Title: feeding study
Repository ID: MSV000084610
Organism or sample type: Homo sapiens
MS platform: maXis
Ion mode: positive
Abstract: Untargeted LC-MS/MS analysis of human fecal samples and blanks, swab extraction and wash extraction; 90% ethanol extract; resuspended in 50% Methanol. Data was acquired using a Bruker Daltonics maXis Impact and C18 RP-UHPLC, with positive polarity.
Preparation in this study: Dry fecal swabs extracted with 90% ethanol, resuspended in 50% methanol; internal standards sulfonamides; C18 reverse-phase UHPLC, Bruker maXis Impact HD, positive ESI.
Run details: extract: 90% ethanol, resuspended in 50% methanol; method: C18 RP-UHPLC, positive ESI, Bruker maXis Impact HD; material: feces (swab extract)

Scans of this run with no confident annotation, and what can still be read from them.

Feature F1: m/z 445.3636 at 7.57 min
{(95.084 6) C7H11+, (97.065 5) C6H9O+, (99.043 5) C5H7O2+, (107.084 3), (111.079 4) C7H11O+, (121.100 5) C9H13+, (123.040 8), (123.080 9), (135.115 4), (137.096 8) C9H13O+, (149.095 100) C10H13O+, (149.129 3), (150.098 11), (151.074 4) C9H11O2+, (165.090 46) C10H13O2+, (166.094 6), (169.083 3), (177.089 3), (179.104 8) C11H15O2+, (181.082 7), (189.125 6) C13H17O+, (191.107 4) C12H15O2+, (197.078 3), (235.129 5), (237.110 4), (255.117 5), (293.278 5), (443.332 7)}
Assignment: Ion formula probably C29H49O3+. A better scan would help confirm this.

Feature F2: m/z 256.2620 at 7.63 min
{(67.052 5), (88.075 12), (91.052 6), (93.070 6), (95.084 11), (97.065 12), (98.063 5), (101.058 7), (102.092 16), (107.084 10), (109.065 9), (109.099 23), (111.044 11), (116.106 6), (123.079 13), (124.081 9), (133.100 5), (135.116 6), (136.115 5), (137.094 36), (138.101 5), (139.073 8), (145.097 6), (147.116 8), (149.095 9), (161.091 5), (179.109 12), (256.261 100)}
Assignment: Likely formula C16H33NO ([M+H]+, ion C16H34NO+).

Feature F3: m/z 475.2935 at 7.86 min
{(97.064 12) C6H9O+, (99.043 13), (121.099 9), (123.041 19), (123.080 19), (137.057 12), (137.094 13), (139.074 11), (151.073 9), (163.074 8), (165.088 10), (169.086 13), (179.106 11), (181.083 9), (193.083 10), (197.074 18), (209.074 8), (251.045 71) C12H12O4P+, (253.103 10), (255.124 9), (267.121 13), (307.108 100) C16H20O4P+, (308.108 20), (325.153 9) C17H26O4P+, (363.169 92) C20H28O4P+, (364.172 12), (419.244 8), (473.347 8)}
Assignment: Likely formula C28H43O4P ([M+H]+, ion C28H44O4P+). A better scan would help confirm this.
Structure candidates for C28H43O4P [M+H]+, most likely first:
  bis(2,4-ditert-butylphenyl) hydrogen phosphate, CC(C)(C)c1ccc(OP(=O)(O)Oc2ccc(C(C)(C)C)cc2C(C)(C)C)c(C(C)(C)C)c1: 0.36
  bis(2,6-ditert-butylphenyl) hydrogen phosphate, CC(C)(C)c1cccc(C(C)(C)C)c1OP(=O)(O)Oc1c(C(C)(C)C)cccc1C(C)(C)C: 0.05
  bis(4-tert-butylphenyl) 2-ethylhexyl phosphate, CCCCC(CC)COP(=O)(Oc1ccc(C(C)(C)C)cc1)Oc1ccc(C(C)(C)C)cc1: 0.03
  CC(C)(C)CC(C)(C)c1ccc(OP(=O)(O)Oc2ccc(C(C)(C)CC(C)(C)C)cc2)cc1: 0.03
  not listed: 0.53

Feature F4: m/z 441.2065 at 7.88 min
{(97.064 10) C6H9O+, (107.084 13), (109.099 17), (113.058 13) C4H10NaO2+, (121.062 18) C6H10NaO+, (121.099 17), (123.041 26) C5H8NaO2+, (123.081 14), (123.115 12), (137.057 12), (137.094 10), (139.073 12) C6H12NaO2+, (149.095 100), (150.098 10), (163.069 9), (165.089 9), (179.106 9), (181.082 16) C8H14NaO3+, (193.080 13), (197.080 10), (209.077 16) C9H14NaO4+, (223.092 12) C10H16NaO4+, (237.107 28) C11H18NaO4+, (251.123 9) C12H20NaO4+, (255.119 12) C11H20NaO5+, (267.118 12) C12H20NaO5+, (311.144 15) C14H24NaO6+, (439.226 13)}
Assignment: Ion formula probably C20H34NaO9+. A better scan would help confirm this.

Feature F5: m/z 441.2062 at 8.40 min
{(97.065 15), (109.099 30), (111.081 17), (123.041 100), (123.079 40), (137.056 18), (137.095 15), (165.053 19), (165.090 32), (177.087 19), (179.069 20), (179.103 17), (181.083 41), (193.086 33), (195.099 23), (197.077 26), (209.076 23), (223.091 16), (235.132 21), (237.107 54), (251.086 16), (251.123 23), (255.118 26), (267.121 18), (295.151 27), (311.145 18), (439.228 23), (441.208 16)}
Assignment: No formula scored well. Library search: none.

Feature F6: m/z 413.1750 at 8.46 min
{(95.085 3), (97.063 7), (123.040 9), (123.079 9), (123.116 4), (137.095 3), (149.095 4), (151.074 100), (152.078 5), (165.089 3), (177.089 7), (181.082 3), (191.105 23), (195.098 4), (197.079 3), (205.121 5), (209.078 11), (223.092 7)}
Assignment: Candidate ion formulas, none certain: C15H29N2O11+, score 0.11. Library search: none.

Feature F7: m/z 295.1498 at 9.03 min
{(95.084 12) C7H11+, (99.042 13), (105.070 17) C8H9+, (107.085 21) C8H11+, (109.065 17) C7H9O+, (109.102 13) C8H13+, (119.083 15), (121.063 14) C8H9O+, (123.042 11), (123.081 40), (123.116 10), (135.080 11), (137.098 16), (139.074 21), (149.136 17), (157.098 13) C7H13N2O2+, (179.067 100) C6H7N6O+, (179.104 20) C7H11N6+, (181.082 15) C6H9N6O+, (195.099 16) C7H11N6O+, (207.097 16) C8H11N6O+, (235.093 25) C9H11N6O2+, (235.132 19), (237.108 98) C9H13N6O2+, (238.113 11), (293.133 32), (293.171 18), (295.150 31) C12H19N6O3+ (precursor)}
Assignment: Ion formula probably C12H19N6O3+. The call may need more than this one scan.
Structure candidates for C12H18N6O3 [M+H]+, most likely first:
  Puromycin aminonucleoside, CN(C)c1ncnc2c1ncn2C1OC(CO)C(N)C1O: 0.44
  CN(C)c1ncnc2c1ncn2C1OC(CO)C(O)C1N: 0.03
  not listed: 0.53

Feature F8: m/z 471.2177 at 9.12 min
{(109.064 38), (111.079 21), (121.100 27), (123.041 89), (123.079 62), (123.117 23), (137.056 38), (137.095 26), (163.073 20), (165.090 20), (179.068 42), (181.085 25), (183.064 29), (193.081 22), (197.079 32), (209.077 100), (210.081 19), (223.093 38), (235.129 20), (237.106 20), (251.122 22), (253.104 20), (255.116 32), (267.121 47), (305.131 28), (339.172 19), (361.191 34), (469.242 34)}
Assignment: Precursor loses C5H8O4 to 339.172. Fragments with one fitting formula: 123.117 C9H15+. No formula scored well. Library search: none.
